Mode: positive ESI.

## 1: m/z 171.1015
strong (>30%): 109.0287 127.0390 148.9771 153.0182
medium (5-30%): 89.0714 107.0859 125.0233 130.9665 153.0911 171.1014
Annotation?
Best ion formula, uncertain: C9H15O3+. Much of the strong signal is not assigned to this ion. It comes off at 2.2 min.

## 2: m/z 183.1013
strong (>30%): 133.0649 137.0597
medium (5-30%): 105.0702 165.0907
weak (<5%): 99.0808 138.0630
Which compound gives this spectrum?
[M+H]+ of C10H14O3; best candidate, uncertain: Dihydroconiferyl alcohol, COc1cc(CCCO)ccc1O. Class: Phenols. (p = 0.69). It comes off at 2.3 min.
Fragment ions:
- 165.0907 C10H13O2+
- 137.0597 C8H9O2+
- 133.0649 C9H9O+
- 105.0702 C8H9+
- 99.0808 C6H11O+
Candidates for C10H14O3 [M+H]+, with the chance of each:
- Dihydroconiferyl alcohol, COc1cc(CCCO)ccc1O: 0.69
- 5-(3-Hydroxypropyl)-2-methoxyphenol, COc1ccc(CCCO)cc1O: 0.06
- not listed: 0.25

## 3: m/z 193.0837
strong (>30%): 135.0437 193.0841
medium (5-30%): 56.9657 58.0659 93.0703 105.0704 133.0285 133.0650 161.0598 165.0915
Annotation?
Best ion formula, uncertain: C9H14NaO3+. Another ion of the same compound would help confirm this. It comes off at 2.3 min.

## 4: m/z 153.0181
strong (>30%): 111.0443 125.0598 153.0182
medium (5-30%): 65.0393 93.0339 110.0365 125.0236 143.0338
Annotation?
Best ion formula, uncertain: C7H5O4+. Possibly formed in the source. Much of the strong signal is not assigned to this ion. It comes off at 2.3 min.

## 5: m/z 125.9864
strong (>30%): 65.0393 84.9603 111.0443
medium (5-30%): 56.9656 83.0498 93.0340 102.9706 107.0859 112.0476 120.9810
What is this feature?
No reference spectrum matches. Formula: undetermined. It comes off at 2.3 min.

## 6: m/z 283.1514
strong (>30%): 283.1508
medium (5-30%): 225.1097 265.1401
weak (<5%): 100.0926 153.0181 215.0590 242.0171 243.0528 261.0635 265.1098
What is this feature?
Best ion formula, uncertain: C13H24NaO5+. It comes off at 2.4 min.

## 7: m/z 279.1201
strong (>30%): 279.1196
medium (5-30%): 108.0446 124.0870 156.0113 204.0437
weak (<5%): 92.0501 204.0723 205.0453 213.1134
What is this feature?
Ion formula C13H20NaO5+; adduct and structure open. Another ion of the same compound would help confirm this. It comes off at 2.4 min.

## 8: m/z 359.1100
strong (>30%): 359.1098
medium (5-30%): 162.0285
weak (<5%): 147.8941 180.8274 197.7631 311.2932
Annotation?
Best ion formula, uncertain: C17H20NaO7+. (p = 0.59). It comes off at 2.4 min.
Fragment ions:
- 359.1098 C17H20NaO7+ precursor
- 162.0285 C7H7NaO3+•

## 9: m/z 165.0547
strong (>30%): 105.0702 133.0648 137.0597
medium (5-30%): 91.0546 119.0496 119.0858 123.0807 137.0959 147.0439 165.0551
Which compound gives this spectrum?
Ion formula C9H9O3+; adduct and structure open. (p = 1.00). It comes off at 2.4 min.
Fragment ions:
- 165.0551 C9H9O3+ precursor
- 147.0439 C9H7O2+
- 137.0597 C8H9O2+
- 119.0496 C8H7O+
- 91.0546 C7H7+

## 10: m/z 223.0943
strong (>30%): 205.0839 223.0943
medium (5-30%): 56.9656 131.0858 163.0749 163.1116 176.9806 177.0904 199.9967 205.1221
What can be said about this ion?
Best ion formula, uncertain: C10H16NaO4+. The call may need more than this one scan. (p = 0.61). It comes off at 2.4 min.
Fragment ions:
- 223.0943 C10H16NaO4+ precursor
- 205.0839 C10H14NaO3+
- 163.0749 C10H11O2+
- 131.0858 C10H11+

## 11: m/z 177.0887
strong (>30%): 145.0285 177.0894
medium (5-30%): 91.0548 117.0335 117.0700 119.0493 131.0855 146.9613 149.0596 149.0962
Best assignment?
Best ion formula, uncertain: C9H14NaO2+. Another ion of the same compound would help confirm this. It comes off at 2.4 min.

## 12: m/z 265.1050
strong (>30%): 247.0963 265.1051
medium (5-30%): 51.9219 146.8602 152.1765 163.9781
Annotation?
Best ion formula, uncertain: C12H18NaO5+. Another ion of the same compound would help confirm this. It comes off at 2.4 min.

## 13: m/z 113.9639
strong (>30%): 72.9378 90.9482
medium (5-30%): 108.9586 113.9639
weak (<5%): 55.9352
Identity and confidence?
Probably not a sample metabolite as such: iron adduct ion, FeC2H4NO+. (p = 0.97). It comes off at 2.5 min.

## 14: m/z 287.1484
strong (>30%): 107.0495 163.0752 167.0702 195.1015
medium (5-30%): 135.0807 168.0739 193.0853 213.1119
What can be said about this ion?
[M+H]+ of C14H22O6; best candidate, uncertain: COc1cc(CCCO)cc(OC)c1OC(CO)CO. Class: Benzene and substituted derivatives. (p = 0.68). It comes off at 2.5 min.
Fragment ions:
- 213.1119 C11H17O4+
- 195.1015 C11H15O3+
- 193.0853 C11H13O3+
- 167.0702 C9H11O3+
- 135.0807 C9H11O+
- 107.0495 C7H7O+
Candidates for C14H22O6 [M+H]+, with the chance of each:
- COc1cc(CCCO)cc(OC)c1OC(CO)CO: 0.68
- not listed: 0.32

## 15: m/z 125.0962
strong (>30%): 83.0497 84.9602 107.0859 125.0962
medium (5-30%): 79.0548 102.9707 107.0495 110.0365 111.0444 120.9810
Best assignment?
Likely formula C8H12O ([M+H]+, ion C8H13O+). It comes off at 2.5 min.

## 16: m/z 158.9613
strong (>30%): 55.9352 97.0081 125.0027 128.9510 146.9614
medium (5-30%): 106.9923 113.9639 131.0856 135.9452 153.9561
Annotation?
Likely inorganic or metal-containing ion. (p = 0.80). It comes off at 2.5 min.

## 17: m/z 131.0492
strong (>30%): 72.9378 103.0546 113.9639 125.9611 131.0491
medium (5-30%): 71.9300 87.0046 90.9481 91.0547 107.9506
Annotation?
Ion formula C9H7O+; adduct and structure open. It comes off at 2.6 min.

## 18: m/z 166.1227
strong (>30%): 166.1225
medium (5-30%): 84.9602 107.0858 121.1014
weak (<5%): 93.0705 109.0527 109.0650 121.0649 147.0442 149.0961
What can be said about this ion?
Ion formula C10H16NO+; adduct and structure open. (p = 0.92). It comes off at 2.6 min.
Fragment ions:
- 166.1225 C10H16NO+ precursor
- 149.0961 C10H13O+
- 121.1014 C9H13+
- 121.0649 C8H9O+
- 109.0650 C7H9O+
- 109.0527 C6H7NO+•
- 107.0858 C8H11+
- 93.0705 C7H9+

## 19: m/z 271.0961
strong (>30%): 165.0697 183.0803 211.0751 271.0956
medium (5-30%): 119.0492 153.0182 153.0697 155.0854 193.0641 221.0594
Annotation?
[M+H]+ of C16H14O4; a weak lead is COc1cc(C=Cc2ccc(O)c(C=O)c2)ccc1O or something close to it. Class: Stilbenes. (p = 0.50). It comes off at 2.6 min.
Fragment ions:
- 271.0956 C16H15O4+ precursor
- 221.0594 C15H9O2+
- 211.0751 C14H11O2+
- 193.0641 C14H9O+
- 183.0803 C13H11O+
- 165.0697 C13H9+
- 155.0854 C12H11+
- 153.0697 C12H9+
- 153.0182 C7H5O4+
- 119.0492 C8H7O+
Candidates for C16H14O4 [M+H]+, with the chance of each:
- COc1cc(C=Cc2ccc(O)c(C=O)c2)ccc1O: 0.12
- COc1cc(C=Cc2ccc(O)cc2)cc(C=O)c1O (in silico): 0.05
- not listed: 0.83

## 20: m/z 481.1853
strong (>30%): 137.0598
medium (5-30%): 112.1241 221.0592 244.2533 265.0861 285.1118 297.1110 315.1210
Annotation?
Best ion formula, uncertain: C27H29O8+. (p = 0.86). It comes off at 2.7 min.
Fragment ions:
- 285.1118 C17H17O4+
- 265.0861 C17H13O3+
- 221.0592 C15H9O2+
- 137.0598 C8H9O2+

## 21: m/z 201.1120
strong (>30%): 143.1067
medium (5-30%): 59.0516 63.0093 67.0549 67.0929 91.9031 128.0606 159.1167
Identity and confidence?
Best ion formula, uncertain: C10H17O4+. (p = 0.84). It comes off at 2.7 min.
Fragment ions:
- 143.1067 C8H15O2+
- 67.0549 C5H7+

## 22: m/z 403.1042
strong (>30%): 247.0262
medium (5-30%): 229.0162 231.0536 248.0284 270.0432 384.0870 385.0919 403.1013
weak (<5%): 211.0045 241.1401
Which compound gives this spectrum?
Probably not a sample metabolite as such: iron adduct ion, FeC16H27O8+. (p = 0.64). It comes off at 2.7 min.

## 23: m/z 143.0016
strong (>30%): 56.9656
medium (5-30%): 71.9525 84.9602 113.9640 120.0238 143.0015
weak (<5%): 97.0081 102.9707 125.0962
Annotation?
Likely inorganic or metal-containing ion. (p = 0.80). It comes off at 2.7 min.

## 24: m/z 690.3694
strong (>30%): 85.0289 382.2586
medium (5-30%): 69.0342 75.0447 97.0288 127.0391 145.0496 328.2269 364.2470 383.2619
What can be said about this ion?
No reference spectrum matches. Formula: undetermined. Small ions: 145.0496 C6H9O4+, 127.0391 C6H7O3+, 97.0288 C5H5O2+, 85.0289 C4H5O2+. It comes off at 2.7 min.

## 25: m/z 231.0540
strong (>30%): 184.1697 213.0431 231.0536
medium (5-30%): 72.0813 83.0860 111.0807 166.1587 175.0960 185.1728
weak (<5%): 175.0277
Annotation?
Likely metal adduct ion. A better scan would help confirm this. (p = 0.93). It comes off at 2.7 min.

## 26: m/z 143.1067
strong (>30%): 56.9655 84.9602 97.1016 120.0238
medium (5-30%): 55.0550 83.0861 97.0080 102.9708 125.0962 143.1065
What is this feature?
Likely formula C8H14O2 ([M+H]+, ion C8H15O2+). Much of the strong signal is not assigned to this ion. It comes off at 2.7 min.

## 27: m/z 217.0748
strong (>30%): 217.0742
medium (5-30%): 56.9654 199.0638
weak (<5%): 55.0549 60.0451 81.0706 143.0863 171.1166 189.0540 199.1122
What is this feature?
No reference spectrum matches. Formula: undetermined. Neutral losses: H2O to 199.0638. It comes off at 2.8 min.

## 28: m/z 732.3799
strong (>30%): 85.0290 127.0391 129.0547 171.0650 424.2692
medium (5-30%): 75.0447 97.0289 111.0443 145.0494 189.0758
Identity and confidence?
Best ion formula, uncertain: C35H58NO15+. (p = 0.78). It comes off at 2.8 min.
Fragment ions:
- 424.2692 C23H38NO6+
- 189.0758 C8H13O5+
- 171.0650 C8H11O4+
- 145.0494 C6H9O4+
- 129.0547 C6H9O3+
- 127.0391 C6H7O3+
- 111.0443 C6H7O2+
- 97.0289 C5H5O2+
- 85.0290 C4H5O2+
- 75.0447 C3H7O2+

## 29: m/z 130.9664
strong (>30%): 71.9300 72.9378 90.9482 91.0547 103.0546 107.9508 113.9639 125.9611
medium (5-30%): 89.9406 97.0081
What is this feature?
Probably not a sample metabolite as such: iron adduct ion, FeC2H5NO2+. (p = 0.97). It comes off at 2.8 min.

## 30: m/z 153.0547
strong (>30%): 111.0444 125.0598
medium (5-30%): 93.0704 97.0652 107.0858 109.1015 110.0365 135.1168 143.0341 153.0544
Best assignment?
Likely formula C8H8O3 ([M+H]+, ion C8H9O3+). (p = 0.76). It comes off at 2.9 min.
Fragment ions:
- 153.0544 C8H9O3+ precursor
- 125.0598 C7H9O2+
- 111.0444 C6H7O2+
- 110.0365 C6H6O2+•
- 97.0652 C6H9O+
Candidates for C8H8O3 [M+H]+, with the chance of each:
- Vanillin, COc1cc(C=O)ccc1O: 0.17
- 2-Hydroxy-5-methoxybenzaldehyde, COc1ccc(O)c(C=O)c1: 0.08
- Ortho-Vanillin, COc1cccc(C=O)c1O: 0.05
- 2-hydroxy-4-methoxybenzaldehyde, COc1ccc(C=O)c(O)c1: 0.04
- not listed: 0.66

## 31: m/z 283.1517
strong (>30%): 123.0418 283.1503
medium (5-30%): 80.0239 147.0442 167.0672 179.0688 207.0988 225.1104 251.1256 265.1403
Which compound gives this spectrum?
Best ion formula, uncertain: C13H24NaO5+. (p = 0.55). It comes off at 2.9 min.
Fragment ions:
- 283.1503 C13H24NaO5+ precursor
- 251.1256 C12H20NaO4+
- 225.1104 C10H18NaO4+
- 207.0988 C10H16NaO3+
- 179.0688 C8H12NaO3+
- 167.0672 C7H12NaO3+
- 123.0418 C5H8NaO2+

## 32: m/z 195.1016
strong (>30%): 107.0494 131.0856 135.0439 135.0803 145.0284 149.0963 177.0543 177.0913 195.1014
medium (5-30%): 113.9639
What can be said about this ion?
Ion formula C11H15O3+; adduct and structure open. (p = 1.00). It comes off at 2.9 min.
Fragment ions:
- 195.1014 C11H15O3+ precursor
- 177.0913 C11H13O2+
- 149.0963 C10H13O+
- 135.0803 C9H11O+
- 135.0439 C8H7O2+
- 131.0856 C10H11+
- 107.0494 C7H7O+

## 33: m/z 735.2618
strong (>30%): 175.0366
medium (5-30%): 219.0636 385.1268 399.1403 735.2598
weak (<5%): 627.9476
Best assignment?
Best ion formula, uncertain: C37H44NaO14+. (p = 0.66). It comes off at 2.9 min.
Fragment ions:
- 735.2598 C37H44NaO14+ precursor
- 385.1268 C19H22NaO7+
- 219.0636 C10H12NaO4+
- 175.0366 C8H8NaO3+
Candidates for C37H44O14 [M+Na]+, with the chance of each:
- COc1cc(C(O)C(CO)Oc2ccc(C(O)C(CO)Oc3ccc(C(O)C(CO)c4ccc(O)c(OC)c4)cc3OC)cc2OC)ccc1O: 0.13
- not listed: 0.87

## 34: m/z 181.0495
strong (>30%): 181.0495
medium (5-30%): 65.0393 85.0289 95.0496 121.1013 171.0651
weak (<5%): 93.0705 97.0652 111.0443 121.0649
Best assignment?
Ion formula C9H9O4+; adduct and structure open. (p = 1.00). It comes off at 3.0 min.
Fragment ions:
- 181.0495 C9H9O4+ precursor
- 111.0443 C6H7O2+
- 97.0652 C6H9O+
- 95.0496 C6H7O+
- 93.0705 C7H9+
- 85.0289 C4H5O2+
- 65.0393 C5H5+

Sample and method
MS platform: Q Exactive
Study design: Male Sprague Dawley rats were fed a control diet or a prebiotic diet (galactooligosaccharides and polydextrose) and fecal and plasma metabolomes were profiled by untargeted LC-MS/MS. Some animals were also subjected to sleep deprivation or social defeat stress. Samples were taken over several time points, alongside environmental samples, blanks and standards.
Run type: blank
Method: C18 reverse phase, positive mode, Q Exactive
Title: ONR Primary - Stool and Plasma
